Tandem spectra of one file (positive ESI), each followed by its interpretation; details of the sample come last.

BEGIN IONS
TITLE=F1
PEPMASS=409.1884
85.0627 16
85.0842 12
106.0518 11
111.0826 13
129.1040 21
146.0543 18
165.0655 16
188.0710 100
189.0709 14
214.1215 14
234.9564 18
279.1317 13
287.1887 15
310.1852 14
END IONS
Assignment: Ion C22H25N4O4+, likely [M+H]+ of C22H24N4O4; structure open. This scan alone may not settle the call. RT 120 s.
Peaks:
  189.0709 C15H9+
  188.0710 C11H10NO2+
  165.0655 C8H9N2O2+
  106.0518 C6H6N2+•

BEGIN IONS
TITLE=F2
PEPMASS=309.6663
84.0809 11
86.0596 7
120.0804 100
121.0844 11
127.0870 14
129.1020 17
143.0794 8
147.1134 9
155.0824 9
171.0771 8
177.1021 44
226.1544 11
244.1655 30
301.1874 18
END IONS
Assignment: Low-mass fragments fit 86.0596 C4H8NO+, 84.0809 C5H10N+. RT 137 s.

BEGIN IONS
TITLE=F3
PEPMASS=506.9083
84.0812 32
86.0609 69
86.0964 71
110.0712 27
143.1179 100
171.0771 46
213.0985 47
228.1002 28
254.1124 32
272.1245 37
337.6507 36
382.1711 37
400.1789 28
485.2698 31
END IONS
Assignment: Low-mass fragments fit 86.0964 C5H12N+, 86.0609 C4H8NO+, 84.0812 C5H10N+. Possible markers: 86.0964 (leucine or isoleucine immonium), 84.0812 (lysine or pipecolate immonium). RT 139 s.

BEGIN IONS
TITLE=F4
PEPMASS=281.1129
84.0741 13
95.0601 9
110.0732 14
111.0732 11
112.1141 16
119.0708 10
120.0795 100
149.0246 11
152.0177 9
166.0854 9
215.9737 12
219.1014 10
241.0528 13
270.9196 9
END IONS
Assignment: Best ion formula, uncertain: C13H17N2O5+. RT 124 s.

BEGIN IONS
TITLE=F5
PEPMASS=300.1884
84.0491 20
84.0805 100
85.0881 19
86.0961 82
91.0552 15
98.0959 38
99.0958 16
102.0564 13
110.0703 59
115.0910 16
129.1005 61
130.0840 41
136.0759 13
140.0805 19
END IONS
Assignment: Low-mass fragments fit 98.0959 C6H12N+, 86.0961 C5H12N+, 84.0805 C5H10N+. Possible markers: 86.0961 (leucine or isoleucine immonium), 84.0805 (lysine or pipecolate immonium). RT 133 s.

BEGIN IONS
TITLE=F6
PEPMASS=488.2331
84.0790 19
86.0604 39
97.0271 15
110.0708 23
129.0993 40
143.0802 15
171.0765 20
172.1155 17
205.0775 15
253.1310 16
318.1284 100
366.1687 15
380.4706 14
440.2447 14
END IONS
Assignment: [M+H]+ of C24H33N5O4S; probably Cc1ncsc1-c1ccc(CNC(=O)C2CC(O)CN2C(=O)C(NC(=O)CN)C(C)(C)C)cc1 or a near isomer. RT 132 s.
Chance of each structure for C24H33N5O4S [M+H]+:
  Cc1ncsc1-c1ccc(CNC(=O)C2CC(O)CN2C(=O)C(NC(=O)CN)C(C)(C)C)cc1 (0.70)
  none of these (0.30)
Peaks:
  366.1687 C22H24NO4+
  172.1155 C9H18NS+
  171.0765 C7H11N2O3+
  110.0708 C5H8N3+
  97.0271 C3H3N3O+•
  86.0604 C4H8NO+

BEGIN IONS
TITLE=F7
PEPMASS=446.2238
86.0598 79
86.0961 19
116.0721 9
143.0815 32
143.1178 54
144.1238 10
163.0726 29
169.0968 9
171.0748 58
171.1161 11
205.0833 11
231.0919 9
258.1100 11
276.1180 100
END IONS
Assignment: Ion C18H32N5O8+, likely [M+H]+ of C18H31N5O8; structure open. RT 100 s.
Peaks:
  276.1180 C10H18N3O6+
  231.0919 C16H11N2+
  171.1161 C13H15+
  171.0748 C5H9N5O2+•
  169.0968 C8H13N2O2+
  143.1178 C7H15N2O+
  143.0815 C6H11N2O2+
  86.0961 C5H12N+
  86.0598 C4H8NO+

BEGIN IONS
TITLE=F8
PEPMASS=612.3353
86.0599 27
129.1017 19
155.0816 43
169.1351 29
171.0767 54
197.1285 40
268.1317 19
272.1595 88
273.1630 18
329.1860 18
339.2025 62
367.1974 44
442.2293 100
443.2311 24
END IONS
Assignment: Best ion formula, uncertain: C27H46N7O9+. RT 145 s.
Peaks:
  442.2293 C19H32N5O7+
  329.1860 C19H25N2O3+
  272.1595 C12H22N3O4+
  197.1285 C10H17N2O2+
  171.0767 C7H11N2O3+
  155.0816 C7H11N2O2+
  129.1017 C6H13N2O+
  86.0599 C4H8NO+

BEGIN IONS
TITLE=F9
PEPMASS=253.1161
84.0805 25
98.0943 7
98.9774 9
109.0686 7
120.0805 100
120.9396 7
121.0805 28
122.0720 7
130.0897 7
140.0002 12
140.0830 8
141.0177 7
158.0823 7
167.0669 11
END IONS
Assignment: Low-mass fragments fit 120.0805 C8H10N+, 84.0805 C5H10N+. Possible markers: 120.0805 (phenylalanine immonium), 84.0805 (lysine or pipecolate immonium). RT 97 s.

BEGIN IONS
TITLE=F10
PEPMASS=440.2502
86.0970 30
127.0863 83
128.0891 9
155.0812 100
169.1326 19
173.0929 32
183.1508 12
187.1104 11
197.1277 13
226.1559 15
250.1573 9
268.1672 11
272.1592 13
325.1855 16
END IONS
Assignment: [M+H]+ of C20H33N5O6; a weak lead is CC(C)CC(NC(=O)C1CCCN1C(=O)CN)C(=O)NCC(=O)N1CCCC1C(=O)O or something close to it. Likely class: Polypeptides. RT 145 s.
Chance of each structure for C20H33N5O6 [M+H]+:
  CC(C)CC(NC(=O)C1CCCN1C(=O)CN)C(=O)NCC(=O)N1CCCC1C(=O)O (0.39)
  CCC(C)C(NC(=O)C1CCCN1C(=O)CN)C(=O)NCC(=O)N1CCCC1C(=O)O (0.15)
  none of these (0.46)
Peaks:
  325.1855 C15H25N4O4+
  272.1592 C12H22N3O4+
  268.1672 C15H24O4+•
  226.1559 C11H20N3O2+
  197.1277 C10H17N2O2+
  187.1104 C11H13N3+•
  173.0929 C7H13N2O3+
  169.1326 C9H17N2O+
  155.0812 C7H11N2O2+
  127.0863 C6H11N2O+
  86.0970 C5H12N+

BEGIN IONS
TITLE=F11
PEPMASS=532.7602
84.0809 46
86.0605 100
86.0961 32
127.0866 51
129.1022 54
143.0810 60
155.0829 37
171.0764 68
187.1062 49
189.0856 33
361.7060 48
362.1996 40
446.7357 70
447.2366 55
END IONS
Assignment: Low-mass fragments fit 143.0810 C6H11N2O2+, 86.0961 C5H12N+, 86.0605 C4H8NO+, 84.0809 C5H10N+. Possible markers: 86.0961 (leucine or isoleucine immonium), 84.0809 (lysine or pipecolate immonium). RT 136 s.

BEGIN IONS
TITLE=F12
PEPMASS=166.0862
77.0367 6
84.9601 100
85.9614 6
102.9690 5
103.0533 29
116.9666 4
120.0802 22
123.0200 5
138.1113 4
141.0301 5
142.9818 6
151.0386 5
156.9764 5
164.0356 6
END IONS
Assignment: Composition C9H12NO2+; not identified further. This scan alone may not settle the call. Much of the strong signal is not assigned to this ion. RT 109 s.

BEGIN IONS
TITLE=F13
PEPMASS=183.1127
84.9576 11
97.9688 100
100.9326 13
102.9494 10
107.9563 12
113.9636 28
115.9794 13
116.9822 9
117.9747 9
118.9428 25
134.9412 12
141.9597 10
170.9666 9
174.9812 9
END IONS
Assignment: Best ion formula, uncertain: C9H15N2O2+. Much of the strong signal is not assigned to this ion. RT 128 s.

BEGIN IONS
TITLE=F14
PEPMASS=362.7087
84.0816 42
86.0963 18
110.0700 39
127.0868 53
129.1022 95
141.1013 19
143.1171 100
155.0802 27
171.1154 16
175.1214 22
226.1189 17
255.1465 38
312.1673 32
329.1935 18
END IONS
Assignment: Low-mass fragments fit 127.0868 C6H11N2O+, 86.0963 C5H12N+, 84.0816 C5H10N+. Possible markers: 86.0963 (leucine or isoleucine immonium), 84.0816 (lysine or pipecolate immonium). RT 133 s.

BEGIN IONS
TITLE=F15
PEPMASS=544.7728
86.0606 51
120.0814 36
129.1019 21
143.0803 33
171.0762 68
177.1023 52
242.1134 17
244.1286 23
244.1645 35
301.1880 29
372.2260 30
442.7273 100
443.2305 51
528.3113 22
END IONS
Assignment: Low-mass fragments fit 171.0762 C7H11N2O3+, 120.0814 C8H10N+, 86.0606 C4H8NO+. Possible markers: 120.0814 (phenylalanine immonium). RT 141 s.

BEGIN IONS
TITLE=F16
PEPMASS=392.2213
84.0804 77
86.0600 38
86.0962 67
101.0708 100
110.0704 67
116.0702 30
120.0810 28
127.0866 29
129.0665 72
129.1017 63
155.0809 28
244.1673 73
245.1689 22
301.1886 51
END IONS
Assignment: Low-mass fragments fit 120.0810 C8H10N+, 116.0702 C5H10NO2+, 110.0704 C5H8N3+, 101.0708 C4H9N2O+, 86.0962 C5H12N+, 86.0600 C4H8NO+, 84.0804 C5H10N+. Possible markers: 120.0810 (phenylalanine immonium), 110.0704 (histidine immonium), 86.0962 (leucine or isoleucine immonium). RT 138 s.

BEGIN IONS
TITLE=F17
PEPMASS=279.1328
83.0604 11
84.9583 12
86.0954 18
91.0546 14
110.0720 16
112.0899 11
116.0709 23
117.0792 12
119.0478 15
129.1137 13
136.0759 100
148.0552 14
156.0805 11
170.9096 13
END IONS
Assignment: Ion C14H19N2O4+, likely [M+H]+ of C14H18N2O4; structure open. Likely class: Carboxylic acids and derivatives. This scan alone may not settle the call. RT 96 s.
Peaks:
  156.0805 C11H10N+
  136.0759 C8H10NO+
  116.0709 C5H10NO2+
  91.0546 C7H7+
  86.0954 C5H12N+
  83.0604 C4H7N2+

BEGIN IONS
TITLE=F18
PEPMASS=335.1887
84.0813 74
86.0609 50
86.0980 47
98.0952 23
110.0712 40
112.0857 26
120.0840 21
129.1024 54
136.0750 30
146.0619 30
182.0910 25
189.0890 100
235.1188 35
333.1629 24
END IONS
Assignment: Low-mass fragments fit 129.1024 C6H13N2O+, 86.0609 C4H8NO+, 84.0813 C5H10N+. Possible markers: 84.0813 (lysine or pipecolate immonium). RT 134 s.

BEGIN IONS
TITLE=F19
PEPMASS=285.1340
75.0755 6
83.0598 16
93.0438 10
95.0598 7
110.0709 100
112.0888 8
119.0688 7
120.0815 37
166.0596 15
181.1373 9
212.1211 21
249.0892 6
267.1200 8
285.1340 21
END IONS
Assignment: Ion C15H17N4O2+, likely [M+H]+ of C15H16N4O2; structure open. This scan alone may not settle the call. RT 113 s.
Peaks:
  285.1340 C15H17N4O2+ precursor
  120.0815 C8H10N+
  110.0709 C5H8N3+
  95.0598 C5H7N2+
  93.0438 C5H5N2+
  83.0598 C4H7N2+

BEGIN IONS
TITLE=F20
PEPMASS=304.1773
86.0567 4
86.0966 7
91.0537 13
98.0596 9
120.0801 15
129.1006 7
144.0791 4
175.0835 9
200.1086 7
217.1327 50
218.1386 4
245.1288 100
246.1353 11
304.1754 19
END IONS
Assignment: [M+H]+ of C15H21N5O2; probably N=C(N)NCCCC1NC(=O)C(Cc2ccccc2)NC1=O or a near isomer. Likely class: Carboxylic acids and derivatives. RT 116 s.
Chance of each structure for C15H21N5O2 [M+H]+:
  N=C(N)NCCCC1NC(=O)C(Cc2ccccc2)NC1=O (0.72)
  none of these (0.28)
Peaks:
  304.1754 C15H22N5O2+ precursor
  246.1353 C12H16N5O+ (loss of C3H6O)
  245.1288 C14H17N2O2+ (loss of CH5N3)
  217.1327 C13H17N2O+ (loss of C2H5N3O)
  120.0801 C8H10N+
  98.0596 C5H8NO+
  91.0537 C7H7+
  86.0966 C5H12N+

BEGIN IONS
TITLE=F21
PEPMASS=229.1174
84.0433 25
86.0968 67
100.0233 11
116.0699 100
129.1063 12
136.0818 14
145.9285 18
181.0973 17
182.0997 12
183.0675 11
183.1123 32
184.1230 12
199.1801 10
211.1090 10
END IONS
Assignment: Ion C10H17N2O4+, likely [M+H]+ of C10H16N2O4; structure open. This scan alone may not settle the call. RT 120 s.
Peaks:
  211.1090 C10H15N2O3+ (loss of H2O)
  183.1123 C9H15N2O2+ (loss of CH2O2)
  181.0973 C9H13N2O2+ (loss of CH4O2)
  116.0699 C5H10NO2+
  86.0968 C5H12N+

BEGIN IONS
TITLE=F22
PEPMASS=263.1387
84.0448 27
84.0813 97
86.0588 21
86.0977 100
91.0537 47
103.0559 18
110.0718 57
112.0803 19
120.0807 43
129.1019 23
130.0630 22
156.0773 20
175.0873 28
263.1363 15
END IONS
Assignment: Ion C14H19N2O3+, likely [M+H]+ of C14H18N2O3; structure open. This scan alone may not settle the call. RT 140 s.
Peaks:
  175.0873 C10H11N2O+ (loss of C4H8O2)
  129.1019 C6H13N2O+
  120.0807 C8H10N+
  91.0537 C7H7+
  84.0813 C5H10N+
  84.0448 C4H6NO+

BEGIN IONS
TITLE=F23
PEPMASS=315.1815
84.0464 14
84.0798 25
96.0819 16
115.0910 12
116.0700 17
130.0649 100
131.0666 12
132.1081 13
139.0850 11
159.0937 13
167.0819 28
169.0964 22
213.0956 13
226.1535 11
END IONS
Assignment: Best ion formula, uncertain: C17H23N4O2+. RT 102 s.
Peaks:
  169.0964 C8H13N2O2+
  167.0819 C8H11N2O2+
  130.0649 C9H8N+
  116.0700 C5H10NO2+

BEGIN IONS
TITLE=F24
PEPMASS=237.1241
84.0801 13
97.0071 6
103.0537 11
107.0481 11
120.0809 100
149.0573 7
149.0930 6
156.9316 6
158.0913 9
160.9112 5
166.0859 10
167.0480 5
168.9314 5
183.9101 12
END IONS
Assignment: Ion C12H17N2O3+, likely [M+H]+ of C12H16N2O3; structure open. Likely class: Carboxylic acids and derivatives. RT 112 s.
Chance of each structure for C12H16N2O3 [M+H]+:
  Ala-phe, CC(N)C(=O)NC(Cc1ccccc1)C(=O)O (0.20)
  beta-Ala-Phe, NCCC(=O)NC(Cc1ccccc1)C(=O)O (0.18)
  none of these (0.62)
Peaks:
  166.0859 C9H12NO2+ (loss of C3H5NO)
  149.0930 C5H13N2O3+ (loss of C7H4)
  120.0809 C8H10N+
  103.0537 C8H7+
  84.0801 C5H10N+

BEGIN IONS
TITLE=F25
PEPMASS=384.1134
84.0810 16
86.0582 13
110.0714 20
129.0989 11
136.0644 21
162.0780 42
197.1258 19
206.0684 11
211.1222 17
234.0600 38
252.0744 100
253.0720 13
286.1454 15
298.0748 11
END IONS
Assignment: [M+H]+ of C14H17N5O8; a weak lead is S-N6-succinyladenosine, O=C(O)CC(Nc1ncnc2c1ncn2C1OC(CO)C(O)C1O)C(=O)O or something close to it. RT 103 s.
Chance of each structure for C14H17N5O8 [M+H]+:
  S-N6-succinyladenosine, O=C(O)CC(Nc1ncnc2c1ncn2C1OC(CO)C(O)C1O)C(=O)O (0.45)
  none of these (0.55)
Peaks:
  252.0744 C11H12N2O5+•
  234.0600 C8H12NO7+
  162.0780 C7H8N5+
  110.0714 C5H8N3+
  84.0810 C5H10N+

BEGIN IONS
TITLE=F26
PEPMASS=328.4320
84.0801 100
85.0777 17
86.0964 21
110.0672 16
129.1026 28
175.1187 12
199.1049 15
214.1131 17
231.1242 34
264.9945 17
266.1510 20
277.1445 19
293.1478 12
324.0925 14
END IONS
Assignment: Low-mass fragments fit 86.0964 C5H12N+, 84.0801 C5H10N+. Possible markers: 86.0964 (leucine or isoleucine immonium), 84.0801 (lysine or pipecolate immonium). RT 131 s.

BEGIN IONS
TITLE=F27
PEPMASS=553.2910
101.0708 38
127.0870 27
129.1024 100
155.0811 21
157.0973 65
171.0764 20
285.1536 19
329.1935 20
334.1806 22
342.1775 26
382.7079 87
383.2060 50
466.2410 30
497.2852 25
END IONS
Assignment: Low-mass fragments fit 171.0764 C7H11N2O3+, 129.1024 C6H13N2O+, 127.0870 C6H11N2O+, 101.0708 C4H9N2O+. RT 137 s.

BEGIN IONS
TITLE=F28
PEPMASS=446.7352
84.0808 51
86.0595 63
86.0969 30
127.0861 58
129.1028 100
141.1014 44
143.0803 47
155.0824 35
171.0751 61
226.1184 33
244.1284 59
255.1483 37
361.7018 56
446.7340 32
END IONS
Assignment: Low-mass fragments fit 129.1028 C6H13N2O+, 86.0969 C5H12N+, 86.0595 C4H8NO+, 84.0808 C5H10N+. Possible markers: 86.0969 (leucine or isoleucine immonium), 84.0808 (lysine or pipecolate immonium). RT 136 s.

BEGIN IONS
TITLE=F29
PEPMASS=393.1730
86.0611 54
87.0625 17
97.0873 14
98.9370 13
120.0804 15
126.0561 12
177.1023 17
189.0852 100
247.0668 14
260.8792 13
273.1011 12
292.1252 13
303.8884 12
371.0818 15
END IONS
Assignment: Best ion formula, uncertain: C19H23F2N4O3+. RT 130 s.

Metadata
MS platform: maXis
Preparation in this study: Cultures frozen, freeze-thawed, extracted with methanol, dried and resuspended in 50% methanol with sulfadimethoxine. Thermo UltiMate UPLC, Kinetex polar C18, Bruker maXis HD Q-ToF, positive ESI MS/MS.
Run type: medium control
Time: 72 h anaerobic incubation
Medium: fecal culture medium with bile salts
Strain: Fusobacterium sp. CM22
Extract: methanol
Method: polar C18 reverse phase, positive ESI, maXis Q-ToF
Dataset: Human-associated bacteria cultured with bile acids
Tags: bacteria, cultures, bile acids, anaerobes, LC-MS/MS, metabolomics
